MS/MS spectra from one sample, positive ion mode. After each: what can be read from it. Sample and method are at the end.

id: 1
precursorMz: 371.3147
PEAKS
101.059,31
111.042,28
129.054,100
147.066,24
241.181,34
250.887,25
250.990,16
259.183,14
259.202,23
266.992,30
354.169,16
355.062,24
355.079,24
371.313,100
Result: Composition C22H43O4+; not identified further. Eluted at 0.2 min.

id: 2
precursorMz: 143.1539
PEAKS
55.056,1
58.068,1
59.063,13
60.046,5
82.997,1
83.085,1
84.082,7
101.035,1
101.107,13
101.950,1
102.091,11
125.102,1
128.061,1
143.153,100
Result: Likely formula C8H18N2 ([M+H]+, ion C8H19N2+). Eluted at 0.2 min.

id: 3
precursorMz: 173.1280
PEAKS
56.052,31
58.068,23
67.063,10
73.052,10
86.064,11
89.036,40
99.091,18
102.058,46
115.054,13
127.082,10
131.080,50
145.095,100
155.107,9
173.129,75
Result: Best ion formula, uncertain: C8H17N2O2+. May be an in-source fragment. Much of the strong signal is not assigned to this ion. Eluted at 0.3 min.

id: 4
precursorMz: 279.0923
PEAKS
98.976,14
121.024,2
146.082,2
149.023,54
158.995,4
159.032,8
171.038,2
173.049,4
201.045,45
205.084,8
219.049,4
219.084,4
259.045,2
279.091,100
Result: Composition C18H16OP+; not identified further. Eluted at 0.3 min.

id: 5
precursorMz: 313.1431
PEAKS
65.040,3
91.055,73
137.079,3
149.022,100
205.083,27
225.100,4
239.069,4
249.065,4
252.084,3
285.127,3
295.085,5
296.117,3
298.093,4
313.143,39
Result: Likely Benzyl butyl phthalate, CCCCOC(=O)c1ccccc1C(=O)OCc1ccccc1 or a close isomer (C19H20O4, [M+H]+). Class: Benzene and substituted derivatives. This scan alone may not settle the call. (p = 0.78). Eluted at 0.3 min.
Peak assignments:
  313.143 C19H21O4+ precursor
  149.022 C8H5O3+
  91.055 C7H7+
Candidates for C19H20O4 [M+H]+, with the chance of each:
  Benzyl butyl phthalate, CCCCOC(=O)c1ccccc1C(=O)OCc1ccccc1 (0.78)
  none of these (0.22)

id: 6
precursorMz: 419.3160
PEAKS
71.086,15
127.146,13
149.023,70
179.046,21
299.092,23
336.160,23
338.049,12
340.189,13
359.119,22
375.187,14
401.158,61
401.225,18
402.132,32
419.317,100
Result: Best ion formula, uncertain: C26H43O4+. Eluted at 0.3 min.

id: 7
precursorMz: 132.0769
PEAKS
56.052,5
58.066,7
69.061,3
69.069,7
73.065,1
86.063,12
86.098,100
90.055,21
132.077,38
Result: Composition C4H10N3O2+; not identified further. Eluted at 0.4 min.

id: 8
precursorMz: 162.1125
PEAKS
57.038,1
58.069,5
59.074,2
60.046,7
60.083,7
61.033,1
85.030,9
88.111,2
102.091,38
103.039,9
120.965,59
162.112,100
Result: Composition C7H16NO3+; not identified further. Eluted at 0.4 min.

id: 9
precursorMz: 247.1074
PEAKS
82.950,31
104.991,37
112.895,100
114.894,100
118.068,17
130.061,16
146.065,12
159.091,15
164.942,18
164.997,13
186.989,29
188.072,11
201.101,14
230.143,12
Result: Composition C13H15N2O3+; not identified further. This scan alone may not settle the call. Much of the strong signal is not assigned to this ion. Eluted at 0.4 min.

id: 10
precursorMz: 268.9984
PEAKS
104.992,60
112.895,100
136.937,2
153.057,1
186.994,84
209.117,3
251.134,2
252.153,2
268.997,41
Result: Likely salt cluster ion: C6H9O6Na4+. (p = 0.89). Eluted at 0.4 min.

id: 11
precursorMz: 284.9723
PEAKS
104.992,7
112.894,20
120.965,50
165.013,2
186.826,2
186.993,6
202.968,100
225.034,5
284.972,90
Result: Reads as inorganic or metal-containing ion. (p = 0.80). Eluted at 0.4 min.

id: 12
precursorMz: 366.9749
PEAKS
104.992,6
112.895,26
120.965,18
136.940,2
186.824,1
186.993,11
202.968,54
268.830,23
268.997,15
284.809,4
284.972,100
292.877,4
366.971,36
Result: Reads as inorganic or metal-containing ion. (p = 0.80). Eluted at 0.4 min.

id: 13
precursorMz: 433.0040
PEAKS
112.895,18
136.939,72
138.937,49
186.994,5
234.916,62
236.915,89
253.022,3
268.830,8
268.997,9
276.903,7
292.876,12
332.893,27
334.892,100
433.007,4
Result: Reads as inorganic or metal-containing ion. (p = 0.80). Eluted at 0.4 min.

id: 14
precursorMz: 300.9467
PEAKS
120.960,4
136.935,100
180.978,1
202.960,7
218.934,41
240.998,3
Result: Reads as inorganic or metal-containing ion. (p = 0.80). Eluted at 0.4 min.

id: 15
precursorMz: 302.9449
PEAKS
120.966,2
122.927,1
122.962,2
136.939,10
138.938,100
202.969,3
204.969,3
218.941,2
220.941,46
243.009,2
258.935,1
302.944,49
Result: Reads as inorganic or metal-containing ion. (p = 0.80). Eluted at 0.4 min.

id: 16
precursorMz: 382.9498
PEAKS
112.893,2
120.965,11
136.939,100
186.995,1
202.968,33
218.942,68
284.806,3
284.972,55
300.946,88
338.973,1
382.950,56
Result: Reads as inorganic or metal-containing ion. (p = 0.80). Eluted at 0.4 min.

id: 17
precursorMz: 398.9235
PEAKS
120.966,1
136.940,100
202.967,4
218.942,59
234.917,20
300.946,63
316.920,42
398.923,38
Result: Reads as inorganic or metal-containing ion. (p = 0.80). Eluted at 0.4 min.

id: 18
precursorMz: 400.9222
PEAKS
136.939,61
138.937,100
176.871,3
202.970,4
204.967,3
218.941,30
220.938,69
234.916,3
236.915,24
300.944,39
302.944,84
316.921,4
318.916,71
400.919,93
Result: Reads as inorganic or metal-containing ion. (p = 0.80). Eluted at 0.4 min.

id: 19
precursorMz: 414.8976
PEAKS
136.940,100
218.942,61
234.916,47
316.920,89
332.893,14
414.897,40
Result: Reads as inorganic or metal-containing ion. (p = 0.80). Eluted at 0.4 min.

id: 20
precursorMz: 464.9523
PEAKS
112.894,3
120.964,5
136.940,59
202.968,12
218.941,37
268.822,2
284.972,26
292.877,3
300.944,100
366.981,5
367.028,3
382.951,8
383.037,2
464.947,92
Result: Reads as inorganic or metal-containing ion. (p = 0.80). Eluted at 0.4 min.

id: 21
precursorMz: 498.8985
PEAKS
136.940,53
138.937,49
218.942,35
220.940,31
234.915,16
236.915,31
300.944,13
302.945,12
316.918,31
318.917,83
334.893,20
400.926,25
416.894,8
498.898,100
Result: Reads as inorganic or metal-containing ion. (p = 0.80). Eluted at 0.4 min.

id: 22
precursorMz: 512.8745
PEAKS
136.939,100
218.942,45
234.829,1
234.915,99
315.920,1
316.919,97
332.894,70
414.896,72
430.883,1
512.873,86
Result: Reads as inorganic or metal-containing ion. (p = 0.80). Eluted at 0.4 min.

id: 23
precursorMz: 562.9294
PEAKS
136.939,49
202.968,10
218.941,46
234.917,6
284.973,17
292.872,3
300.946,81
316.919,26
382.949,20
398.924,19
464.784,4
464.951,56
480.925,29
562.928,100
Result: Reads as inorganic or metal-containing ion. (p = 0.80). Eluted at 0.4 min.

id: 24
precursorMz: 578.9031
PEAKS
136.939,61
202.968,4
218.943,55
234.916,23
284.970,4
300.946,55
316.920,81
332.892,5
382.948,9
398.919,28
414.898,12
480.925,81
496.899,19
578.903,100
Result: Reads as inorganic or metal-containing ion. (p = 0.80). Eluted at 0.4 min.

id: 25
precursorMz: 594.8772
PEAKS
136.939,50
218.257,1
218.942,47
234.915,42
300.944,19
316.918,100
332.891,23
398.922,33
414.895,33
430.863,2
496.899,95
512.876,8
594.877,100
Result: Reads as inorganic or metal-containing ion. (p = 0.80). Eluted at 0.4 min.

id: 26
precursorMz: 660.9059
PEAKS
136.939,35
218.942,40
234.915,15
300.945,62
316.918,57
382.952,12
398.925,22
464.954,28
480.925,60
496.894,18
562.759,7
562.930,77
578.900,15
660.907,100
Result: Reads as inorganic or metal-containing ion. (p = 0.80). Eluted at 0.4 min.

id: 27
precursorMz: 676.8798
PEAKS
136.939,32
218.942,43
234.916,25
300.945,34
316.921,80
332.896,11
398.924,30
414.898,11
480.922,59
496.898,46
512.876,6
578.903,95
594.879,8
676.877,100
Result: Reads as inorganic or metal-containing ion. (p = 0.80). Eluted at 0.4 min.

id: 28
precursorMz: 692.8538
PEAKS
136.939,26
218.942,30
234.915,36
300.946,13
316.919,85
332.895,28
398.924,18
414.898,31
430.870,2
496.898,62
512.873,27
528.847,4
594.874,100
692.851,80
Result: Reads as inorganic or metal-containing ion. (p = 0.80). Eluted at 0.4 min.

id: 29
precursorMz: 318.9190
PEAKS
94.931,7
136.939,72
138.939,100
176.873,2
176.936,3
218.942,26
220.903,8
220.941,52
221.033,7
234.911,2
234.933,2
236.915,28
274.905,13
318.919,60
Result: Reads as inorganic or metal-containing ion. (p = 0.80). Eluted at 0.4 min.

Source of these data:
Source given for the study: Homo sapiens
Dataset: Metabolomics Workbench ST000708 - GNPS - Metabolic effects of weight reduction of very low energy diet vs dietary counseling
Tags: Metabolomics Workbench, ST000708, MS analysis
